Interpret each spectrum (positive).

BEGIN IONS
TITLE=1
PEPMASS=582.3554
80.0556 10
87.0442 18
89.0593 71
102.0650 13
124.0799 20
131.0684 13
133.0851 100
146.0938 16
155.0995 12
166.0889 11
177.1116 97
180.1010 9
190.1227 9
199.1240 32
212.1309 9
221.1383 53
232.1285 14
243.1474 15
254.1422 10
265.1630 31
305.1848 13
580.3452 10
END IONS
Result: By mass alone: 133.0851 C6H13O3+, 102.0650 C3H8N3O+, 89.0593 C4H9O2+, 87.0442 C4H7O2+. Possible markers: 133.0851 (polyethylene glycol unit), 89.0593 (polyethylene glycol unit). No confident formula. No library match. It comes off at 3.6 min.

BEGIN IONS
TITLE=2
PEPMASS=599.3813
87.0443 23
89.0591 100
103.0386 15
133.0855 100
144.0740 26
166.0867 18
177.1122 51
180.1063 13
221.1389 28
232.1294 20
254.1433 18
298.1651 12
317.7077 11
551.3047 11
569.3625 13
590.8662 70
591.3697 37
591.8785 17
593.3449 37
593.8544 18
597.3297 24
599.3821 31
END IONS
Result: By mass alone: 133.0855 C6H13O3+, 103.0386 C4H7O3+, 89.0591 C4H9O2+, 87.0443 C4H7O2+. Possible markers: 133.0855 (polyethylene glycol unit), 89.0591 (polyethylene glycol unit). No confident formula. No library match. It comes off at 3.6 min.

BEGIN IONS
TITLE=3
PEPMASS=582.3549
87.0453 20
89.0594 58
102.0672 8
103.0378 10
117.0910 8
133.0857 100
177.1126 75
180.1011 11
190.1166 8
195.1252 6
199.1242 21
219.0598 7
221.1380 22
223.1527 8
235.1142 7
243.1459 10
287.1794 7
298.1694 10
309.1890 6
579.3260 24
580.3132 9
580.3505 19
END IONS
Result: By mass alone: 133.0857 C6H13O3+, 117.0910 C6H13O2+, 103.0378 C4H7O3+, 89.0594 C4H9O2+. Possible markers: 133.0857 (polyethylene glycol unit), 89.0594 (polyethylene glycol unit). No confident formula. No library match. It comes off at 3.6 min.

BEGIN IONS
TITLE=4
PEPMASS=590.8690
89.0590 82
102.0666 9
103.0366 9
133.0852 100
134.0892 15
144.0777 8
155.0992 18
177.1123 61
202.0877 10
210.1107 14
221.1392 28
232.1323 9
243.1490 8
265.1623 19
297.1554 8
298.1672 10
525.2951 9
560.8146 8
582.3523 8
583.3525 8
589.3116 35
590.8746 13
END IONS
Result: By mass alone: 133.0852 C6H13O3+, 89.0590 C4H9O2+. Possible markers: 133.0852 (polyethylene glycol unit), 89.0590 (polyethylene glycol unit). No confident formula. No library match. It comes off at 3.6 min.

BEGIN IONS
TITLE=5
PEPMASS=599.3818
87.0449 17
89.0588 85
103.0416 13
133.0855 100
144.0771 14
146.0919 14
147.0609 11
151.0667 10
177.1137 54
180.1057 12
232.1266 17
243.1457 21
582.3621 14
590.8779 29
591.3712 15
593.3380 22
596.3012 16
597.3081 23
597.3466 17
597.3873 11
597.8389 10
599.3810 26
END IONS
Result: By mass alone: 133.0855 C6H13O3+, 89.0588 C4H9O2+. Possible markers: 133.0855 (polyethylene glycol unit), 89.0588 (polyethylene glycol unit). No confident formula. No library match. It comes off at 3.6 min.

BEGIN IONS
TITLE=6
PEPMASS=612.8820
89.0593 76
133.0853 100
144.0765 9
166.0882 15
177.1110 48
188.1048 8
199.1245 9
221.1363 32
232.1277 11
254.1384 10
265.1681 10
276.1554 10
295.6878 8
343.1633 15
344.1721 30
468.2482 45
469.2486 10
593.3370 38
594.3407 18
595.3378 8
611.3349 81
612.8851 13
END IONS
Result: By mass alone: 133.0853 C6H13O3+, 89.0593 C4H9O2+. Possible markers: 133.0853 (polyethylene glycol unit), 89.0593 (polyethylene glycol unit). No confident formula. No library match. It comes off at 3.6 min.

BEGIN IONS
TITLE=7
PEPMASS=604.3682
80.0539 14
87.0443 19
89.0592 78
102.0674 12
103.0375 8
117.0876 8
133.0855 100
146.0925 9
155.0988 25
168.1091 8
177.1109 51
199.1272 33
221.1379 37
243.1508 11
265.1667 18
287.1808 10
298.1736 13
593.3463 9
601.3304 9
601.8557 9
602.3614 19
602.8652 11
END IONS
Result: Tentative composition C30H54NO11+. A better scan would help confirm this. It comes off at 3.6 min.
Assigned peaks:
- m/z 265.1667 C15H23NO3+•
- m/z 221.1379 C10H21O5+
- m/z 177.1109 C8H17O4+
- m/z 133.0855 C6H13O3+
- m/z 103.0375 C4H7O3+
- m/z 89.0592 C4H9O2+
- m/z 87.0443 C4H7O2+

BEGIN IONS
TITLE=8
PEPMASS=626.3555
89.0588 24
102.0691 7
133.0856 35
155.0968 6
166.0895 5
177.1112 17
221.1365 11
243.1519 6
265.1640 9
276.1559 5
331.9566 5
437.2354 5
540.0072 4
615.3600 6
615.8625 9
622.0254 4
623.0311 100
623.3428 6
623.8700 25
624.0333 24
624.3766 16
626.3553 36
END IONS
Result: Tentative composition C29H56NO11S+. The call may need more than this one scan. Much of the strong signal is not assigned to this ion. It comes off at 3.6 min.

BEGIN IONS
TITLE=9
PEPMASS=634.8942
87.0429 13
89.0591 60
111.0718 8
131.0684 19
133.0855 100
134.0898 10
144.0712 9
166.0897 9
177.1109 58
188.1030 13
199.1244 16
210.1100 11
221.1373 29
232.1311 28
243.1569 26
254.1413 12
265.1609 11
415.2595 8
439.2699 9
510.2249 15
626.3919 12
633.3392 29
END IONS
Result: By mass alone: 133.0855 C6H13O3+, 89.0591 C4H9O2+, 87.0429 C4H7O2+. Possible markers: 133.0855 (polyethylene glycol unit), 89.0591 (polyethylene glycol unit). No confident formula. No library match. It comes off at 3.6 min.

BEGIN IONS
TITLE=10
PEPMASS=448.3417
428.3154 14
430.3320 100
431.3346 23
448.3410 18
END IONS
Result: Composition C27H46NO4+; not identified further. A better scan would help confirm this. It comes off at 3.6 min.

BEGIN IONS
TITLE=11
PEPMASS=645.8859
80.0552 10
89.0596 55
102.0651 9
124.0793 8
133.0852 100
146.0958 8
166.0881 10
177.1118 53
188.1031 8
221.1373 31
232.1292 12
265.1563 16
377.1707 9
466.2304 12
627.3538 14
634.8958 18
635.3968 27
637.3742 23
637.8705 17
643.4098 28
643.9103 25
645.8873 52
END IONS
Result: By mass alone: 146.0958 C10H12N+, 133.0852 C6H13O3+, 102.0651 C3H8N3O+, 89.0596 C4H9O2+. Possible markers: 133.0852 (polyethylene glycol unit), 89.0596 (polyethylene glycol unit). No confident formula. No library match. It comes off at 3.6 min.

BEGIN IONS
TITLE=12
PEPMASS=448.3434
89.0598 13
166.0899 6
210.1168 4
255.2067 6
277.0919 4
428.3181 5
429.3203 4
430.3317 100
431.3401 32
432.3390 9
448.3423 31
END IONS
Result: Tentative composition C27H46NO4+. A better scan would help confirm this. It comes off at 3.6 min.

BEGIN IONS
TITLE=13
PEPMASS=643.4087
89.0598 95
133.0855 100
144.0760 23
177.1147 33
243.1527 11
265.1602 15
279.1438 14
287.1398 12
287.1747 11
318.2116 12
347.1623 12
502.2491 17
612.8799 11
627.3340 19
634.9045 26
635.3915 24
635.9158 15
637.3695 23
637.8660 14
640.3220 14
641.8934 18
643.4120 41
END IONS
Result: By mass alone: 144.0760 C5H10N3O2+, 133.0855 C6H13O3+, 89.0598 C4H9O2+. Possible markers: 133.0855 (polyethylene glycol unit), 89.0598 (polyethylene glycol unit). No confident formula. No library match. It comes off at 3.7 min.

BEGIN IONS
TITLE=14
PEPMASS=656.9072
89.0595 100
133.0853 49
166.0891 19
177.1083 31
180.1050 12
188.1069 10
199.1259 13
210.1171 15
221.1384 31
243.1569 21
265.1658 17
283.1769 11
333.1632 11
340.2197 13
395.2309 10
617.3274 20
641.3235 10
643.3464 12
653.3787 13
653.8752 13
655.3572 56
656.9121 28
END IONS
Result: By mass alone: 133.0853 C6H13O3+, 89.0595 C4H9O2+. Possible markers: 133.0853 (polyethylene glycol unit), 89.0595 (polyethylene glycol unit). No confident formula. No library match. It comes off at 3.7 min.

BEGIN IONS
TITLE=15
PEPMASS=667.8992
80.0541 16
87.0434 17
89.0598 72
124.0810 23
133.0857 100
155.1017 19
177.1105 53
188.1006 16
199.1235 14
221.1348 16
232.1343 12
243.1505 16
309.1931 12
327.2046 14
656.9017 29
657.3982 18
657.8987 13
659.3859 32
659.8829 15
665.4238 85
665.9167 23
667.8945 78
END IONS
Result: By mass alone: 133.0857 C6H13O3+, 89.0598 C4H9O2+, 87.0434 C4H7O2+. Possible markers: 133.0857 (polyethylene glycol unit), 89.0598 (polyethylene glycol unit). No confident formula. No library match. It comes off at 3.7 min.

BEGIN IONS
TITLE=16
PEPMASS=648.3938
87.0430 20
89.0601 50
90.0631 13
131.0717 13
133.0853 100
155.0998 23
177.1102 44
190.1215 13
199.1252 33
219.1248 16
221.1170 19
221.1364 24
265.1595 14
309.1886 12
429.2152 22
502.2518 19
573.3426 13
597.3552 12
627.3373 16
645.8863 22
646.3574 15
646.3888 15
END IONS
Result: Tentative composition C32H58NO12+. It comes off at 3.7 min.
Assigned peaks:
- m/z 309.1886 C14H29O7+
- m/z 221.1364 C10H21O5+
- m/z 221.1170 C13H17O3+
- m/z 219.1248 C13H17NO2+•
- m/z 190.1215 C12H16NO+
- m/z 177.1102 C8H17O4+
- m/z 133.0853 C6H13O3+
- m/z 131.0717 C9H9N+•
- m/z 89.0601 C4H9O2+
- m/z 87.0430 C4H7O2+

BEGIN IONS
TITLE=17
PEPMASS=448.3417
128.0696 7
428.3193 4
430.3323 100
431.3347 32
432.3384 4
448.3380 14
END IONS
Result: Composition C27H46NO4+; not identified further. A better scan would help confirm this. It comes off at 3.7 min.

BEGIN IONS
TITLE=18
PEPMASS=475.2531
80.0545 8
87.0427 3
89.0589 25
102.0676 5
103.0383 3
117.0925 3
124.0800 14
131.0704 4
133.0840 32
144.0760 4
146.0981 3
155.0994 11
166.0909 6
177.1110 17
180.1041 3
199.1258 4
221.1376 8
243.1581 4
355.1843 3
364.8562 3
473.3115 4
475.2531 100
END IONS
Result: By mass alone: 144.0760 C5H10N3O2+, 103.0383 C4H7O3+, 89.0589 C4H9O2+. Possible markers: 89.0589 (polyethylene glycol unit). No confident formula. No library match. It comes off at 3.7 min.

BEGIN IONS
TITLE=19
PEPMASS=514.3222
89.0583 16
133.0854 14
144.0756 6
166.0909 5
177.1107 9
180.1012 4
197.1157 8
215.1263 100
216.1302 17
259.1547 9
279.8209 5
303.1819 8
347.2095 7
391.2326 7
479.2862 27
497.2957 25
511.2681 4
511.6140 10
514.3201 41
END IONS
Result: C23H48NO11+; most likely C23H44O11 as [M+NH4]+. No structure assigned. A better scan would help confirm this. It comes off at 3.8 min.
Candidates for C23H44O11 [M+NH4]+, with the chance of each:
- O=C(O)CCCCCCCC(=O)OCCOCCOCCOCCOCCOCCOCCO (in silico) 15%
- other 85%
Assigned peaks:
- m/z 514.3201 precursor
- m/z 215.1263 C11H19O4+
- m/z 197.1157 C11H17O3+
- m/z 180.1012 C10H14NO2+
- m/z 177.1107 C8H17O4+
- m/z 133.0854 C6H13O3+
- m/z 89.0583 C4H9O2+

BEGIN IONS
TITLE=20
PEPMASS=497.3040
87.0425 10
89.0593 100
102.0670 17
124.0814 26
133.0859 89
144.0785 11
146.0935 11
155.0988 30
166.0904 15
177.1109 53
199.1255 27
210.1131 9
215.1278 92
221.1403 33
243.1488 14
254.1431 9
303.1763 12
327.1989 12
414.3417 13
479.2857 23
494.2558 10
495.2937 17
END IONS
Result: By mass alone: 133.0859 C6H13O3+, 89.0593 C4H9O2+. Possible markers: 133.0859 (polyethylene glycol unit), 89.0593 (polyethylene glycol unit). No confident formula. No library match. It comes off at 3.8 min.

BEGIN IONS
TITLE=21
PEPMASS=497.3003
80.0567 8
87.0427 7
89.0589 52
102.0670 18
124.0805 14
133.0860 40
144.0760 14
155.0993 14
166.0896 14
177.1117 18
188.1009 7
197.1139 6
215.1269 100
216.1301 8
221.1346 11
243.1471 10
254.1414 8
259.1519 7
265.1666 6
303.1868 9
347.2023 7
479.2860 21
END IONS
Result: Losses from the precursor: H2O to 479.2860. By mass alone: 144.0760 C5H10N3O2+, 133.0860 C6H13O3+, 89.0589 C4H9O2+. Possible markers: 133.0860 (polyethylene glycol unit), 89.0589 (polyethylene glycol unit). No confident formula. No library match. It comes off at 3.8 min.

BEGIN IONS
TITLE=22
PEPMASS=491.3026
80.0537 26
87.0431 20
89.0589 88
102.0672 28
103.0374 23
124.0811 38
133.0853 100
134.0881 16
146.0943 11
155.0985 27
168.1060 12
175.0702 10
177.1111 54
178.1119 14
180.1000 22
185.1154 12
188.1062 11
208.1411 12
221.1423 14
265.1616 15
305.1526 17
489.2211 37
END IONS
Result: Tentative composition C25H47O7S+. It comes off at 3.8 min.
Candidates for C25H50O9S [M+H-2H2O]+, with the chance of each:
- O=C(O)COCCOCCOCCOCCOCCOCCOCCCCCCCCCCCS 10%
- other 90%
Assigned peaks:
- m/z 265.1616 C16H25OS+
- m/z 185.1154 C10H17O3+
- m/z 87.0431 C4H7O2+

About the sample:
Organism: Homo sapiens
MS platform: maXis impact HD
Material: stool (fecal swab)
Extract: 90% ethanol-water
Method: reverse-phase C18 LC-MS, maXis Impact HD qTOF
Project: American Gut Phase 1 - Metabolomics
Keywords: human, stool, fecal, metabolome
